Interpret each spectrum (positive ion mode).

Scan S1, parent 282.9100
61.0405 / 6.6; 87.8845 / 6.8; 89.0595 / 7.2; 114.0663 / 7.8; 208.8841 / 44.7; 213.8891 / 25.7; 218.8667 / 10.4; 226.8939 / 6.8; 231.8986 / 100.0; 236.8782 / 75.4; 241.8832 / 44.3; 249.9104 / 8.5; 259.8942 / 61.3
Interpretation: Reads as inorganic or metal-containing ion. It comes off at 10.7 min.

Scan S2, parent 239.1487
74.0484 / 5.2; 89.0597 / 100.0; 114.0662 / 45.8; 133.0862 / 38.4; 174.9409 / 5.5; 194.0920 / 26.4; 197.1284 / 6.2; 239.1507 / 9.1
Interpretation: [M+H]+ of C10H22O6, probably pentaethylene glycol, OCCOCCOCCOCCOCCO. It comes off at 10.7 min.
Peak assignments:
  239.1507 C10H23O6+ (precursor)
  133.0862 C6H13O3+ (piece *CCOCCOCCO)
  89.0597 C4H9O2+ (piece *CCOCCO)
Structure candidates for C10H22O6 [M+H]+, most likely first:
  pentaethylene glycol, OCCOCCOCCOCCOCCO, p=0.71
  other, p=0.29

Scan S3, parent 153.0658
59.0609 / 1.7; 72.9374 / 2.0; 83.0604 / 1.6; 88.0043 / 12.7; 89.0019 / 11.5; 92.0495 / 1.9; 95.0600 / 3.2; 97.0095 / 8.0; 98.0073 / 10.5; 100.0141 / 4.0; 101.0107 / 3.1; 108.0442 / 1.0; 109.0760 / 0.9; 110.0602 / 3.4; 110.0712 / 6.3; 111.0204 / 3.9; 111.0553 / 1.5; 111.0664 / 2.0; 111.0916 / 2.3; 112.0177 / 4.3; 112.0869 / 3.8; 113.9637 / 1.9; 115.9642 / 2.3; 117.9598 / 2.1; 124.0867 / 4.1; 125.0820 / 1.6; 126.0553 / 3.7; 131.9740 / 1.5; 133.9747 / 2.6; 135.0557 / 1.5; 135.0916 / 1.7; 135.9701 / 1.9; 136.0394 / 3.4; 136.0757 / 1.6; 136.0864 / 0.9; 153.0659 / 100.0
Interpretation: Ion C7H9N2O2+, likely [M+H]+ of C7H8N2O2; structure open. It comes off at 10.7 min.

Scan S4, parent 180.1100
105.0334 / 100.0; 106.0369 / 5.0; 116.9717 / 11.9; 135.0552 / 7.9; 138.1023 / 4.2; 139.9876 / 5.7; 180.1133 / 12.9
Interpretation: Ion C9H14N3O+, likely [M+H]+ of C9H13N3O; structure open. It comes off at 10.7 min.
Peak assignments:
  180.1133 C9H14N3O+ (precursor)
  138.1023 C7H12N3+ loss of C2H2O
  135.0552 C7H7N2O+ loss of C2H7N
  105.0334 C7H5O+ loss of C2H9N3
Structure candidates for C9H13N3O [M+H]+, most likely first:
  N,N-bis(aminomethyl)benzamide, NCN(CN)C(=O)c1ccccc1, p=0.12
  other, p=0.88

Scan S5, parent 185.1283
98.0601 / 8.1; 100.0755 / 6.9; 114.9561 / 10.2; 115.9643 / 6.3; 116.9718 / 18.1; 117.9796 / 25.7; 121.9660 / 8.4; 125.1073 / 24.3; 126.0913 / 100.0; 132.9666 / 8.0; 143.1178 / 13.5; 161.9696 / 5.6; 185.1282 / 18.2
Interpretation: Tentatively N-[3-(2-oxopyrrolidin-1-yl)propyl]acetamide, CC(=O)NCCCN1CCCC1=O or a related isomer (C9H16N2O2, [M+H]+). It comes off at 10.7 min.
Peak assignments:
  185.1282 C9H17N2O2+ (precursor)
  143.1178 C7H15N2O+ loss of C2H2O
  126.0913 C7H12NO+ loss of C2H5NO
  125.1073 C7H13N2+ loss of C2H4O2
  100.0755 C5H10NO+ loss of C4H7NO
  98.0601 C5H8NO+ loss of C4H9NO
Structure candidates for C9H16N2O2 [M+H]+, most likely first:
  N-[3-(2-oxopyrrolidin-1-yl)propyl]acetamide, CC(=O)NCCCN1CCCC1=O, p=0.40
  other, p=0.60

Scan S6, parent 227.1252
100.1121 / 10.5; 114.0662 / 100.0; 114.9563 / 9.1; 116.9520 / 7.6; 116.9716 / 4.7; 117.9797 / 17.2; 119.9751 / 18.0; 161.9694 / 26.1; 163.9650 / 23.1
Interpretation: Reads as inorganic or metal-containing ion. It comes off at 10.8 min.

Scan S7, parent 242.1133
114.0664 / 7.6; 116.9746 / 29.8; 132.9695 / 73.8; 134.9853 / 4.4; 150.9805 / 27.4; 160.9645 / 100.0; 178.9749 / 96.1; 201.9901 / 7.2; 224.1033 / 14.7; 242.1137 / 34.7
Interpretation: Reads as inorganic or metal-containing ion. It comes off at 10.8 min.

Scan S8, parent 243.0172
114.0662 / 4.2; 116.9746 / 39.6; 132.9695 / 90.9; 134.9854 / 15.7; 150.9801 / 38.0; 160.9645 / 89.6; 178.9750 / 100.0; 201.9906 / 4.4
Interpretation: Reads as inorganic or metal-containing ion. It comes off at 10.8 min.

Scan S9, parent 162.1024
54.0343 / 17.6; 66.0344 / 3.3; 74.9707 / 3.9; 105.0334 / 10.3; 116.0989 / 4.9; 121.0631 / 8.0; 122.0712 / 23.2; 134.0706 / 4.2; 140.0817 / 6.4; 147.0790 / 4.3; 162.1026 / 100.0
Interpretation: Ion C9H12N3+, likely [M+H]+ of C9H11N3; structure open. It comes off at 10.8 min.
Peak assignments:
  162.1026 C9H12N3+ (precursor)
  147.0790 C8H9N3+•
  134.0706 C7H8N3+ loss of C2H4
  122.0712 C6H8N3+ loss of C3H4
  121.0631 C6H7N3+•
  66.0344 C4H4N+ loss of C5H8N2
  54.0343 C3H4N+
Structure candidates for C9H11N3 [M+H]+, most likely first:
  5-(cyclopenten-1-yl)pyridazin-4-amine, Nc1cnncc1C1=CCCC1, p=0.16
  6-prop-1-en-2-yl-5,7-dihydropyrrolo[3,4-b]pyrazine, C=C(C)N1Cc2nccnc2C1, p=0.09
  1-cyclopropyl-5-ethynyl-4-methylimidazol-2-amine, C#Cc1c(C)nc(N)n1C1CC1, p=0.04
  other, p=0.71

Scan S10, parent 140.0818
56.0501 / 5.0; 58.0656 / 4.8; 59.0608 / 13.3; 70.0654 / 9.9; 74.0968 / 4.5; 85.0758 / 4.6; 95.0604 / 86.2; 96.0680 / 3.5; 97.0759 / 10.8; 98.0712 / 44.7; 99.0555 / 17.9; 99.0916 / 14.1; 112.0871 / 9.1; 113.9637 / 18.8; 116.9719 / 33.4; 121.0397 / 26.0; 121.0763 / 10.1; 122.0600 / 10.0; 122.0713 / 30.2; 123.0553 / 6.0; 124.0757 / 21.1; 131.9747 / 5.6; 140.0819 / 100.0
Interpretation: Ion C6H10N3O+, likely [M+H]+ of C6H9N3O; structure open. It comes off at 10.8 min.
Peak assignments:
  140.0819 C6H10N3O+ (precursor)
  123.0553 C6H7N2O+ loss of NH3
  122.0713 C6H8N3+ loss of H2O
  112.0871 C5H10N3+ loss of CO
  99.0555 C4H7N2O+ loss of C2H3N
  98.0712 C4H8N3+ loss of C2H2O
  97.0759 C5H9N2+ loss of HNCO
  95.0604 C5H7N2+ loss of CH3NO
  85.0758 C4H9N2+ loss of C2HNO
  70.0654 C4H8N+ loss of C2H2N2O
  59.0608 C2H7N2+ loss of C4H3NO
  58.0656 C3H8N+ loss of C3H2N2O
  56.0501 C3H6N+ loss of C3H4N2O

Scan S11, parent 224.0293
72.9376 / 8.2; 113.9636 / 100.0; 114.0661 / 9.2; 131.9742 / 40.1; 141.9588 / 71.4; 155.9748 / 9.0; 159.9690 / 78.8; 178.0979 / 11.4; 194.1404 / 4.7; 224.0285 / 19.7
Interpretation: Reads as inorganic or metal-containing ion. It comes off at 10.9 min.

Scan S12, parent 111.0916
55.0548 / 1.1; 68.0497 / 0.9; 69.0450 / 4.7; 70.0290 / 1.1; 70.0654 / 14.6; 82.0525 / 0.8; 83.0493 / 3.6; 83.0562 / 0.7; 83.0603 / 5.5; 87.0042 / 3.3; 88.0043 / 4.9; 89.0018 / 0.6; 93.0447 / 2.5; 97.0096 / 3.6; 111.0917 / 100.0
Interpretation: Ion formula C6H11N2+; adduct and structure open. A better scan would help confirm this. It comes off at 10.9 min.
Peak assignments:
  111.0917 C6H11N2+ (precursor)
  83.0603 C4H7N2+ loss of C2H4
  70.0654 C4H8N+ loss of C2H3N
  69.0450 C3H5N2+ loss of C3H6
  68.0497 C4H6N+ loss of C2H5N
  55.0548 C4H7+ loss of C2H4N2

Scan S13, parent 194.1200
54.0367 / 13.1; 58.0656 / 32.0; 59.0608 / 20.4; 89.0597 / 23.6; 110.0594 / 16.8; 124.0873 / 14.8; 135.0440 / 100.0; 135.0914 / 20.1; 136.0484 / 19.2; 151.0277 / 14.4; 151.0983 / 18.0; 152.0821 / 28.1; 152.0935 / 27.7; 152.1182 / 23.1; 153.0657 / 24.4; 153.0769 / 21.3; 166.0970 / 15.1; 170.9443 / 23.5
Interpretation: Small ions: 89.0597 C4H9O2+, 58.0656 C3H8N+. Possible markers: 89.0597 (polyethylene glycol unit). No formula scored well. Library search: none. It comes off at 10.9 min.

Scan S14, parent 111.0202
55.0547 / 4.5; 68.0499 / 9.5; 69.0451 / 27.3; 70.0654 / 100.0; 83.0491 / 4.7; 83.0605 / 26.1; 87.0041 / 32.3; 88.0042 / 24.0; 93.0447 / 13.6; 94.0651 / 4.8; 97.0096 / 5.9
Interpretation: No formula scored well. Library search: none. It comes off at 11.0 min.

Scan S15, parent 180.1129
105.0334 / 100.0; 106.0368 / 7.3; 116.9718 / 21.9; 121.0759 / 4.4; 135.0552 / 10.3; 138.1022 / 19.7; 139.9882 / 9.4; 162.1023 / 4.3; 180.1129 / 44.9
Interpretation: Ion C9H14N3O+, likely [M+H]+ of C9H13N3O; structure open. It comes off at 11.0 min.
Peak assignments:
  180.1129 C9H14N3O+ (precursor)
  162.1023 C9H12N3+ loss of H2O
  138.1022 C7H12N3+ loss of C2H2O
  135.0552 C7H7N2O+ loss of C2H7N
  121.0759 C7H9N2+ loss of C2H5NO
  105.0334 C7H5O+ loss of C2H9N3

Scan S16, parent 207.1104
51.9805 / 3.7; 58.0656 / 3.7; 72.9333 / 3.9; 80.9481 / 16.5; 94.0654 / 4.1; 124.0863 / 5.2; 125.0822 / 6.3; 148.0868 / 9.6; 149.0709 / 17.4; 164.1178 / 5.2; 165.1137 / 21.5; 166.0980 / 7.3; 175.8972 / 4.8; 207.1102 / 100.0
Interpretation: Ion formula probably C9H16N2NaO2+. This ion alone may not settle the call. It comes off at 11.0 min.

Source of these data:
Instrument: Q Exactive
Study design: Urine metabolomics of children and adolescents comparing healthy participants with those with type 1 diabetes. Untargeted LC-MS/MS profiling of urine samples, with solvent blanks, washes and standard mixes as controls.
Method: C18 RP-UHPLC positive mode, Q Exactive
Run type: blank
Title: SEED Grants - - Urine
MassIVE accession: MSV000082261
